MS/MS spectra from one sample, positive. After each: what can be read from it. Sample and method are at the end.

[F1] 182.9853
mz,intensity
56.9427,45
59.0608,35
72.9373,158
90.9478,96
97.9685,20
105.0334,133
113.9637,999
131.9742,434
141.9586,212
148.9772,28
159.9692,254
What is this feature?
Reads as inorganic or metal-containing ion. Elutes at 281 s.

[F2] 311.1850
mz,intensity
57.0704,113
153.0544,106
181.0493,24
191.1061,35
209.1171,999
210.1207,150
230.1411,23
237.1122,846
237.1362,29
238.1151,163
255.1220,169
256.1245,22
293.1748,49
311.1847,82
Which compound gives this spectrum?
C17H27O5+; most likely C17H26O5 as [M+H]+. No structure assigned. Elutes at 272 s.
Annotated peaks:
- 311.1847 C17H27O5+ (precursor)
- 293.1748 C17H25O4+ (H2O lost)
- 255.1220 C13H19O5+ (C4H8 lost)
- 237.1122 C13H17O4+ (C4H10O lost)
- 209.1171 C12H17O3+
- 153.0544 C8H9O3+
- 57.0704 C4H9+

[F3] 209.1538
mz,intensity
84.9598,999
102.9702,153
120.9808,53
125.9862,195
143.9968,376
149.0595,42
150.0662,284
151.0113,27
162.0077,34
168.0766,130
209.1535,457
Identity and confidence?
Tentative composition C13H21O2+. Another ion of the same compound would help confirm this. Much of the strong signal is not assigned to this ion. Elutes at 266 s.

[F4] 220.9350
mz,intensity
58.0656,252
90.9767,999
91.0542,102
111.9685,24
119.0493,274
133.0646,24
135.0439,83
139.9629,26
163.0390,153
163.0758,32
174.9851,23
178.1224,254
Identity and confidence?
No confident match or formula. Elutes at 293 s.

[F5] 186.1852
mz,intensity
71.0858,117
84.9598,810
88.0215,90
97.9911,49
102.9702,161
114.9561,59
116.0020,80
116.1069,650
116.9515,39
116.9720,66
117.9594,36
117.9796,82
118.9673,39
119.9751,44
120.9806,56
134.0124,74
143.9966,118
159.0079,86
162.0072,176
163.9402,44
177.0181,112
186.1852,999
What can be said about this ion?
C11H24NO+; most likely C11H23NO as [M+H]+. No structure assigned. Elutes at 291 s.

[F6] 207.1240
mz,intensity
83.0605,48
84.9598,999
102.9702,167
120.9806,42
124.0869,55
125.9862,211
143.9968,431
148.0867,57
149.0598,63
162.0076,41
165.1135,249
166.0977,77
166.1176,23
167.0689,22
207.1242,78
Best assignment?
Composition C10H15N4O+; not identified further. Another ion of the same compound would help confirm this. Much of the strong signal is not assigned to this ion. Elutes at 290 s.

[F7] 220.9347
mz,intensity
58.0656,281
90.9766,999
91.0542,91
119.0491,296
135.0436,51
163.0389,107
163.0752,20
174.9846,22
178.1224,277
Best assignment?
No annotation. Elutes at 264 s.

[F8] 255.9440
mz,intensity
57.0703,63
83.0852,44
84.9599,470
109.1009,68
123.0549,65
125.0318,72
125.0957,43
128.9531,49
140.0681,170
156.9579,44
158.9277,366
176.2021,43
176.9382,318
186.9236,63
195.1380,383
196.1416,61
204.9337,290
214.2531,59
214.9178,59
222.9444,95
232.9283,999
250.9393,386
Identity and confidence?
Reads as inorganic or metal-containing ion. Elutes at 285 s.

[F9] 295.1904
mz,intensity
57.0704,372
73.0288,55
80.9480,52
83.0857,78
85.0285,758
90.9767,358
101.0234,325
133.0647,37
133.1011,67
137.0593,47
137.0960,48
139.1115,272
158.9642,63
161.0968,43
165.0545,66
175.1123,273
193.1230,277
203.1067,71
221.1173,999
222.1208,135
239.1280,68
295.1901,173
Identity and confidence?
C17H27O4+; most likely C17H26O4 as [M+H]+. No structure assigned. Elutes at 287 s.
Annotated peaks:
- 295.1901 C17H27O4+ (precursor)
- 239.1280 C13H19O4+ (C4H8 lost)
- 221.1173 C13H17O3+ (C4H10O lost)
- 193.1230 C12H17O2+
- 175.1123 C12H15O+
- 165.0545 C9H9O3+
- 161.0968 C11H13O+
- 139.1115 C9H15O+
- 137.0960 C9H13O+
- 137.0593 C8H9O2+
- 133.1011 C10H13+
- 101.0234 C4H5O3+
- 85.0285 C4H5O2+
- 83.0857 C6H11+
- 73.0288 C3H5O2+
- 57.0704 C4H9+

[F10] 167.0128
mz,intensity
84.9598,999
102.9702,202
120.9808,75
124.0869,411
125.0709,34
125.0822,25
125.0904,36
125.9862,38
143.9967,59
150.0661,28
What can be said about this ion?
Reads as calcium adduct ion (CaC5H7N2O2+). Elutes at 292 s.

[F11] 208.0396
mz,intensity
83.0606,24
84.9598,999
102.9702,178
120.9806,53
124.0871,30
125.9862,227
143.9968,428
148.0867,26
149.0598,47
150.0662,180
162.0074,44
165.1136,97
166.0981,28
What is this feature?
Reads as calcium adduct ion (CaC7H10N3O2+). Elutes at 265 s.

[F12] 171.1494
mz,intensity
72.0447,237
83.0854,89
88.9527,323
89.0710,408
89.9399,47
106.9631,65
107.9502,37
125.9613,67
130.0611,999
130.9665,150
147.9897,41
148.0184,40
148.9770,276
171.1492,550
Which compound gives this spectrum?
C9H19N2O+; most likely C9H18N2O as [M+H]+. No structure assigned. Much of the strong signal is not assigned to this ion. Elutes at 265 s.

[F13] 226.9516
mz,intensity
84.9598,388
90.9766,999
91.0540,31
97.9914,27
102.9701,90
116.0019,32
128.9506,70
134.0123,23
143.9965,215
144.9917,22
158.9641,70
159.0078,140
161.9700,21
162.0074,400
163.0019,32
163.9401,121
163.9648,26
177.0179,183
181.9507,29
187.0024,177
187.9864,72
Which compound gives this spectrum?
Reads as salt cluster ion (C3HO4F3Na3+). Elutes at 279 s.

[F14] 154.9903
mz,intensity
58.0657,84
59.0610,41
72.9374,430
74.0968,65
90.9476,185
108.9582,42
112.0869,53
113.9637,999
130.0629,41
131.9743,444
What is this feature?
Reads as inorganic or metal-containing ion. Elutes at 272 s.

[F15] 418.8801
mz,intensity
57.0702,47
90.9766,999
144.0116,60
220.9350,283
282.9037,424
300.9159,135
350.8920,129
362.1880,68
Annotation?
Reads as inorganic or metal-containing ion. Elutes at 267 s.

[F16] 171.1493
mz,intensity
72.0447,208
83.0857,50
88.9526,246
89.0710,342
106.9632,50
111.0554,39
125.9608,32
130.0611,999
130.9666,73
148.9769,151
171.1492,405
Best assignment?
C9H19N2O+; most likely C9H18N2O as [M+H]+. No structure assigned. Much of the strong signal is not assigned to this ion. Elutes at 286 s.

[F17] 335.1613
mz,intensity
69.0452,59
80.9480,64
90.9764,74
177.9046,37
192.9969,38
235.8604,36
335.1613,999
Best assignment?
Tentative composition C20H24NaO3+. Another ion of the same compound would help confirm this. Elutes at 296 s.

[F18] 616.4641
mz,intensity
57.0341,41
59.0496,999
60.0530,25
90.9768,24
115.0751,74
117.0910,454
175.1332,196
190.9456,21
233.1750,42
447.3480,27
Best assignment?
[M+NH4]+ of C30H62O11, probably PPG (10), CC(O)COC(C)COC(C)COC(C)COC(C)COC(C)COC(C)COC(C)COC(C)COC(C)CO. Likely class: Organooxygen compounds. Elutes at 274 s.
Candidates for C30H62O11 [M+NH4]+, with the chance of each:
- PPG (10), CC(O)COC(C)COC(C)COC(C)COC(C)COC(C)COC(C)COC(C)COC(C)COC(C)CO: 0.81
- CC(O)COC(C)COC(C)COC(C)COC(C)COCC(C)OCC(C)OCC(C)OCC(C)OCC(C)O: 0.06
- other: 0.13
Annotated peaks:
- 233.1750 C12H25O4+
- 175.1332 C9H19O3+
- 117.0910 C6H13O2+
- 115.0751 C6H11O2+
- 59.0496 C3H7O+
- 57.0341 C3H5O+

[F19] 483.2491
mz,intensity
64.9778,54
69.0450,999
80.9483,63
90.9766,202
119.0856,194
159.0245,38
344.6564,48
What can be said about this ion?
Not annotated. Elutes at 292 s.

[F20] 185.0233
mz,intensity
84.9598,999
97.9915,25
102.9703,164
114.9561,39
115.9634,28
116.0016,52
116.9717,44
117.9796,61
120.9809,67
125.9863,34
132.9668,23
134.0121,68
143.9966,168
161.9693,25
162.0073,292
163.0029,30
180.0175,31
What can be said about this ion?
Reads as calcium adduct ion (CaC5H9N2O3+). Elutes at 267 s.

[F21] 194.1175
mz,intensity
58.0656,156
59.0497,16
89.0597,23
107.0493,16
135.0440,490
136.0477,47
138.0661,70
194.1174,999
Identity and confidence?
[M]+ of C11H16NO2; best candidate, uncertain: (4-carboxyphenyl)methyl-trimethylazanium, C[N+](C)(C)Cc1ccc(C(=O)O)cc1. Elutes at 278 s.
Candidates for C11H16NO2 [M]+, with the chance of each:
- (4-carboxyphenyl)methyl-trimethylazanium, C[N+](C)(C)Cc1ccc(C(=O)O)cc1: 0.56
- (3-carboxyphenyl)methyl-trimethylazanium, C[N+](C)(C)Cc1cccc(C(=O)O)c1: 0.06
- other: 0.38
Annotated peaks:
- 194.1174 C11H16NO2+ (precursor)
- 135.0440 C8H7O2+ (C3H9N lost)
- 58.0656 C3H8N+

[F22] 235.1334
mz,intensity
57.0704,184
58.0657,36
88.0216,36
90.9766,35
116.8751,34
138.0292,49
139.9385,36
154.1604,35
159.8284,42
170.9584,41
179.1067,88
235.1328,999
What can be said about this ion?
Composition C14H19O3+; not identified further. A better scan would help confirm this. Elutes at 286 s.

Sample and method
Instrument: Q Exactive
Study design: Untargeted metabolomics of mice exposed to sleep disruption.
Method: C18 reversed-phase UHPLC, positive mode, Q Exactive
Run type: blank
Project: ONR MouseStudy
Accession: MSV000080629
